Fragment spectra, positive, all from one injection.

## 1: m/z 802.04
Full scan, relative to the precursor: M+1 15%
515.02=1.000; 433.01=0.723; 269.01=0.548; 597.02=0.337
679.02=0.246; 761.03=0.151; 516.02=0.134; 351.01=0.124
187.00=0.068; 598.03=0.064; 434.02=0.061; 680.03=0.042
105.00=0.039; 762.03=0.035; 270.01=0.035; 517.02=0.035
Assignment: Reads as multiply charged ion. This ion alone may not settle the call. (p = 0.90). RT = 17.6 min Energy setting: 20.

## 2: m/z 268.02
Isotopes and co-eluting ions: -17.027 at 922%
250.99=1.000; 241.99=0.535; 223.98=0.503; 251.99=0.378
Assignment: Reads as inorganic or metal-containing ion. A better scan would help confirm this. (p = 0.77). RT = 30.7 min Energy setting: 20.

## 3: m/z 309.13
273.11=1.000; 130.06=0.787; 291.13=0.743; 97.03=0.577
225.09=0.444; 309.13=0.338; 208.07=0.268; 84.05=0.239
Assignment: Ion formula probably C11H21N2O8+. A better scan would help confirm this. RT = 11.4 min Energy setting: 20.

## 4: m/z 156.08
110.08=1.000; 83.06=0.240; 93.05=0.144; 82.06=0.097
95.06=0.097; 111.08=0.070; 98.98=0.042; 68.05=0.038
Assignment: Ion formula probably C6H10N3O2+. A better scan would help confirm this. RT = 13.8 min Energy setting: 20.

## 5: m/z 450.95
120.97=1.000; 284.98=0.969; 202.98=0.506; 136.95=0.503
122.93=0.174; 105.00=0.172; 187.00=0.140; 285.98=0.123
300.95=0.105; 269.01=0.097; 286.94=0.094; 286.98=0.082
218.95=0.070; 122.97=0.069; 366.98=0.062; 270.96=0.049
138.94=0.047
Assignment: Reads as inorganic or metal-containing ion. A better scan would help confirm this. (p = 0.75). RT = 18.3 min Energy setting: 20.

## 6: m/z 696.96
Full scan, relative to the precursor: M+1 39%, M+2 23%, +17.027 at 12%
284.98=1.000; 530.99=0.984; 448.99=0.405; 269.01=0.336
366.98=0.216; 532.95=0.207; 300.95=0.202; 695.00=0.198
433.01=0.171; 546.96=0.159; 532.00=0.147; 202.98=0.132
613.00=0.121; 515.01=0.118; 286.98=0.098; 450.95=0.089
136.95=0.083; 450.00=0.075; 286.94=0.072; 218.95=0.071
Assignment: Reads as inorganic or metal-containing ion. A better scan would help confirm this. (p = 0.78). RT = 18.2 min Energy setting: 20.

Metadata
Species: Homo sapiens
Mass spectrometer: Bruker Impact II QqTOF
Clinical group: compensated NAFLD-related cirrhosis
Method: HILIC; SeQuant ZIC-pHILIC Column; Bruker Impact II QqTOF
Material: serum
This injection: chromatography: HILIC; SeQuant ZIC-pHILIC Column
Data set: Cirrhosis-related metabolomics study
